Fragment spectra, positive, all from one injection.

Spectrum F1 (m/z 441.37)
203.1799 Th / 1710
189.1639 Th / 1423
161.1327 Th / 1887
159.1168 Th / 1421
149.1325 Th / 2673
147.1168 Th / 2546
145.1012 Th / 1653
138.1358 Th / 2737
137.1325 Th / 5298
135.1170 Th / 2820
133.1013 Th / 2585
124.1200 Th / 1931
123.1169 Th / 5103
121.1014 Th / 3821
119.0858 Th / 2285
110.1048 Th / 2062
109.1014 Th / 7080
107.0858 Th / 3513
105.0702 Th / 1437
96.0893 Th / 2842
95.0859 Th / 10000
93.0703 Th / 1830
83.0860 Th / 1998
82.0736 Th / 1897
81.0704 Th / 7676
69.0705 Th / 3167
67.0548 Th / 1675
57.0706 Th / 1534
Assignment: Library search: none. No confident formula. Low-mass fragments fit 161.1327 C12H17+, 159.1168 C12H15+, 149.1325 C11H17+, 147.1168 C11H15+, 145.1012 C11H13+, 137.1325 C10H17+, 123.1169 C9H15+, 119.0858 C9H11+, 109.1014 C8H13+, 107.0858 C8H11+, 105.0702 C8H9+, 95.0859 C7H11+, 93.0703 C7H9+, 83.0860 C6H11+, 81.0704 C6H9+, 69.0705 C5H9+, 67.0548 C5H7+. Eluted at 412 s.

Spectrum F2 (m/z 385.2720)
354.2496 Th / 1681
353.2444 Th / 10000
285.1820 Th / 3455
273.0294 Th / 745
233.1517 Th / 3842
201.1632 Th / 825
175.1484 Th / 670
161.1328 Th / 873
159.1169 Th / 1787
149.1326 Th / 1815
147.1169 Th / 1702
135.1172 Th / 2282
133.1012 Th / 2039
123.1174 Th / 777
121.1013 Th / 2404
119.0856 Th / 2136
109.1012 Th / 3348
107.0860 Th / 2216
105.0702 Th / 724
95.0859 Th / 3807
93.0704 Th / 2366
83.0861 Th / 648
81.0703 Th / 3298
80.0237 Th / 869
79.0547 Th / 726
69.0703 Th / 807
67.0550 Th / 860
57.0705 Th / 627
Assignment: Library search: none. No confident formula. Low-mass fragments fit 161.1328 C12H17+, 159.1169 C12H15+, 149.1326 C11H17+, 147.1169 C11H15+, 123.1174 C9H15+, 119.0856 C9H11+, 109.1012 C8H13+, 107.0860 C8H11+, 105.0702 C8H9+, 95.0859 C7H11+, 93.0704 C7H9+, 83.0861 C6H11+, 81.0703 C6H9+, 79.0547 C6H7+, 69.0703 C5H9+, 57.0705 C4H9+. Eluted at 412 s.

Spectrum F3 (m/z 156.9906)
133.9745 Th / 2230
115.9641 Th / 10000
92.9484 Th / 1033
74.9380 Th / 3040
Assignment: Reads as inorganic or metal-containing ion. Eluted at 412 s.

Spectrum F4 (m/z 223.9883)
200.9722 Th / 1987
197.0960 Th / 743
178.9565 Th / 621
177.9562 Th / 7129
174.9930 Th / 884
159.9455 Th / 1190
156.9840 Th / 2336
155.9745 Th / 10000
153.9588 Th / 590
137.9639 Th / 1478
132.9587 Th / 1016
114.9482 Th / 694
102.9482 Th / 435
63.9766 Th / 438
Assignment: Reads as inorganic or metal-containing ion. Eluted at 413 s.

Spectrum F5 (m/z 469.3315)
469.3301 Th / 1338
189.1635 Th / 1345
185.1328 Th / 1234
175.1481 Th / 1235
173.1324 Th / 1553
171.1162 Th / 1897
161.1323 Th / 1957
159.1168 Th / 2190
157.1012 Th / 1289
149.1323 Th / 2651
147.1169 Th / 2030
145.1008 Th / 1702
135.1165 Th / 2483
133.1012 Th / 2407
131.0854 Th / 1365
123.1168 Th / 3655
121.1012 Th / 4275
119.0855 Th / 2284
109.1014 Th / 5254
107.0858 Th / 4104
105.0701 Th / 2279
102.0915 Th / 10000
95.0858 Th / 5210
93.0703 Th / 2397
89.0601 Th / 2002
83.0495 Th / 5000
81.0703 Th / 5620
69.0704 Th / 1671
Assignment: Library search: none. No confident formula. Low-mass fragments fit 173.1324 C13H17+, 161.1323 C12H17+, 159.1168 C12H15+, 157.1012 C12H13+, 149.1323 C11H17+, 147.1169 C11H15+, 145.1008 C11H13+, 131.0854 C10H11+, 123.1168 C9H15+, 119.0855 C9H11+, 109.1014 C8H13+, 107.0858 C8H11+, 105.0701 C8H9+, 102.0915 C5H12NO+, 95.0858 C7H11+, 93.0703 C7H9+, 89.0601 C4H9O2+, 83.0495 C5H7O+, 81.0703 C6H9+, 69.0704 C5H9+. Eluted at 413 s.

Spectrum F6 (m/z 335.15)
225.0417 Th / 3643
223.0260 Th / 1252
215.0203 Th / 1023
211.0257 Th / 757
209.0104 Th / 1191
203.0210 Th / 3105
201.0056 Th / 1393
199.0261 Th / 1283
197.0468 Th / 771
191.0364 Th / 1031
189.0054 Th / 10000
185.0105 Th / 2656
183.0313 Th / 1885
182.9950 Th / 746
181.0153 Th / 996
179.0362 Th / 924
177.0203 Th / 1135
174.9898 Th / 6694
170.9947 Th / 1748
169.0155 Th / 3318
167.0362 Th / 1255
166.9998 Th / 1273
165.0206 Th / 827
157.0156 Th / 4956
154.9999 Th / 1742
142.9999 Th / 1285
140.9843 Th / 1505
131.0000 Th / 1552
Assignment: Probably not a sample metabolite as such: nickel adduct ion, NiC16H27N3O+. Eluted at 414 s.

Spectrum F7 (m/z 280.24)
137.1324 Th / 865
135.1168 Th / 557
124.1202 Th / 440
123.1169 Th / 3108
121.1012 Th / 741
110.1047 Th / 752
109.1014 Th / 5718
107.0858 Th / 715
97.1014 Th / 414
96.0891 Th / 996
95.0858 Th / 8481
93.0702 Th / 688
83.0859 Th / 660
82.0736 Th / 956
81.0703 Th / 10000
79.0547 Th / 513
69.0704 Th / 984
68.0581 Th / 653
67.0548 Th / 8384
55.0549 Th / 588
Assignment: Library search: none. No confident formula. Low-mass fragments fit 137.1324 C10H17+, 123.1169 C9H15+, 109.1014 C8H13+, 107.0858 C8H11+, 95.0858 C7H11+, 93.0702 C7H9+, 83.0859 C6H11+, 81.0703 C6H9+, 79.0547 C6H7+, 69.0704 C5H9+, 67.0548 C5H7+, 55.0549 C4H7+. Eluted at 414 s.

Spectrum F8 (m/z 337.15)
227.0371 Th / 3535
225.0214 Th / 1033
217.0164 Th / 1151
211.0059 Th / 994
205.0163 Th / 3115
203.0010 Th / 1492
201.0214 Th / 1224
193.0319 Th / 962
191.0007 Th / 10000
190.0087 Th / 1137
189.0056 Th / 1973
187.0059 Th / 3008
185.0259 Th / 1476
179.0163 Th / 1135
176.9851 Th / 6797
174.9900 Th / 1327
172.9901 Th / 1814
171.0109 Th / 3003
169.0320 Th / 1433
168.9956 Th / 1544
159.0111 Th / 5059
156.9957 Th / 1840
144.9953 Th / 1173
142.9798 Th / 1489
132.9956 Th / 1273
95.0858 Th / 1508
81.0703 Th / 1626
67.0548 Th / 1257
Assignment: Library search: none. No confident formula. Low-mass fragments fit 95.0858 C7H11+, 81.0703 C6H9+, 67.0548 C5H7+. Eluted at 414 s.

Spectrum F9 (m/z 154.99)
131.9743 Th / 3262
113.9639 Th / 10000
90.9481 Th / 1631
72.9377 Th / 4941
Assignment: Reads as inorganic or metal-containing ion. Eluted at 414 s.

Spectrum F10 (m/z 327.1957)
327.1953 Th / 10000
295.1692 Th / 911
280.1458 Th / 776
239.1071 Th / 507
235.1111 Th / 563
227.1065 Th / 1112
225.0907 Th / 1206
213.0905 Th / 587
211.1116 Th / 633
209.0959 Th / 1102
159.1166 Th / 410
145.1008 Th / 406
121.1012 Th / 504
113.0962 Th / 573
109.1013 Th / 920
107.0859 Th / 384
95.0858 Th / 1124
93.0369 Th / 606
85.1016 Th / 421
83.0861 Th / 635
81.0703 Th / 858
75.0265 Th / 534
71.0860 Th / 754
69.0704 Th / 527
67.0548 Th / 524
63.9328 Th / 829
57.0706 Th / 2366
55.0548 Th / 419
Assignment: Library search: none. No confident formula. Low-mass fragments fit 159.1166 C12H15+, 145.1008 C11H13+, 113.0962 C7H13O+, 109.1013 C8H13+, 107.0859 C8H11+, 95.0858 C7H11+, 85.1016 C6H13+, 83.0861 C6H11+, 81.0703 C6H9+, 71.0860 C5H11+, 69.0704 C5H9+, 67.0548 C5H7+, 57.0706 C4H9+, 55.0548 C4H7+. Eluted at 416 s.

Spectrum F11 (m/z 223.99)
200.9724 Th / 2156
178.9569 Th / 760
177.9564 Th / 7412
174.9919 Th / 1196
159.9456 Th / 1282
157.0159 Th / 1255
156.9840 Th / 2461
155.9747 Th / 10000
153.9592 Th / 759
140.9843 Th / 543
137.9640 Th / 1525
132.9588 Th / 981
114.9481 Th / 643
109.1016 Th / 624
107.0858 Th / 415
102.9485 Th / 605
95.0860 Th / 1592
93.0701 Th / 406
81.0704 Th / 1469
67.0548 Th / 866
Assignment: Reads as inorganic or metal-containing ion. Eluted at 416 s.

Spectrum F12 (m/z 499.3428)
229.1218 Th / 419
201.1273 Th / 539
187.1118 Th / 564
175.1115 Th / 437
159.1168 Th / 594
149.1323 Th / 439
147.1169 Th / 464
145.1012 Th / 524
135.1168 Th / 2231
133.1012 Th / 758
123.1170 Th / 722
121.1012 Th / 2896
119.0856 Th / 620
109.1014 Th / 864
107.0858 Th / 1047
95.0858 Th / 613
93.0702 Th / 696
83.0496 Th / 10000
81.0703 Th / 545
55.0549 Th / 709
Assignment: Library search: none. No confident formula. Low-mass fragments fit 159.1168 C12H15+, 145.1012 C11H13+, 123.1170 C9H15+, 119.0856 C9H11+, 109.1014 C8H13+, 107.0858 C8H11+, 95.0858 C7H11+, 93.0702 C7H9+, 83.0496 C5H7O+, 81.0703 C6H9+, 55.0549 C4H7+. Eluted at 417 s.

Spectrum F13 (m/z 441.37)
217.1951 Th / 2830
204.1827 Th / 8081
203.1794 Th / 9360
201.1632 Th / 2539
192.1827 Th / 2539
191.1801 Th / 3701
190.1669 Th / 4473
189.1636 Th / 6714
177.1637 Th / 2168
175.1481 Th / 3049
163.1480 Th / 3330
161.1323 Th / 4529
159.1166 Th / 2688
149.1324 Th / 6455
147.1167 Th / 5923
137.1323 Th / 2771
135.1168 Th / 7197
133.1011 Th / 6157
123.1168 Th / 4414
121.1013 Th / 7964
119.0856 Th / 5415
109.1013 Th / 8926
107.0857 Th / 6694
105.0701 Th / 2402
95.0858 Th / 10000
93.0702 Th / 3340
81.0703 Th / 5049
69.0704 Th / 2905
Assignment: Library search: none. No confident formula. Low-mass fragments fit 163.1480 C12H19+, 161.1323 C12H17+, 159.1166 C12H15+, 149.1324 C11H17+, 147.1167 C11H15+, 137.1323 C10H17+, 123.1168 C9H15+, 119.0856 C9H11+, 109.1013 C8H13+, 107.0857 C8H11+, 105.0701 C8H9+, 95.0858 C7H11+, 93.0702 C7H9+, 81.0703 C6H9+, 69.0704 C5H9+. Eluted at 418 s.

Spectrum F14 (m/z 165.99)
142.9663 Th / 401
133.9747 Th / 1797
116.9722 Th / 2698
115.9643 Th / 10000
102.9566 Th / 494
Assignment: Reads as inorganic or metal-containing ion. Eluted at 419 s.

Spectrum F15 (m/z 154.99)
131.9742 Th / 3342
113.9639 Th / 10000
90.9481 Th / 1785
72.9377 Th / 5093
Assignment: Reads as inorganic or metal-containing ion. Eluted at 419 s.

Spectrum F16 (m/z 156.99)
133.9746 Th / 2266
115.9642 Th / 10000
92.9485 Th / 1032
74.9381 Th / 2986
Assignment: Reads as inorganic or metal-containing ion. Eluted at 419 s.

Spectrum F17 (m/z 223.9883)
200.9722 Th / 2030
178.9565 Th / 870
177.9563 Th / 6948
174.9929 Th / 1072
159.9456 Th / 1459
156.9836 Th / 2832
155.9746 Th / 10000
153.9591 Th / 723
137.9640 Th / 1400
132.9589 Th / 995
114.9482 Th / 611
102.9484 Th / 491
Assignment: Reads as inorganic or metal-containing ion. Eluted at 420 s.

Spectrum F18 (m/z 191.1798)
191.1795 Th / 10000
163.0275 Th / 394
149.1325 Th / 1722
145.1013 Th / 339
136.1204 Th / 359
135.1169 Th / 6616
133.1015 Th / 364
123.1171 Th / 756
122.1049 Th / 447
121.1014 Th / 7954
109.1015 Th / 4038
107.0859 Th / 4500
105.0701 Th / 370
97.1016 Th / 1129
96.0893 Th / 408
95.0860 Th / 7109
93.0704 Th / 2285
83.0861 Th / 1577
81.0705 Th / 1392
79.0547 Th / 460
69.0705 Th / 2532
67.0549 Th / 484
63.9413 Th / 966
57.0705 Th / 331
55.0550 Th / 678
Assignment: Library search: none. No confident formula. Low-mass fragments fit 149.1325 C11H17+, 123.1171 C9H15+, 109.1015 C8H13+, 107.0859 C8H11+, 97.1016 C7H13+, 95.0860 C7H11+, 93.0704 C7H9+, 83.0861 C6H11+, 81.0705 C6H9+, 79.0547 C6H7+, 69.0705 C5H9+, 67.0549 C5H7+. Eluted at 422 s.

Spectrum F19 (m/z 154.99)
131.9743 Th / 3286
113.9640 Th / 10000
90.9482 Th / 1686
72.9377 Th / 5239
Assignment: Reads as inorganic or metal-containing ion. Eluted at 423 s.

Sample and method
Species: Euphorbiaceae
Instrument: Q-Exactive Plus
Preparation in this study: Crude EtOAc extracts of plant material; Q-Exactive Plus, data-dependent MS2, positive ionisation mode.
Method: Q-Exactive Plus, ddMS2, positive mode
Extract: ethyl acetate
Material: plant crude extract
Setting: New Caledonia
Study: New Caledonian Euphorbiaceae part1
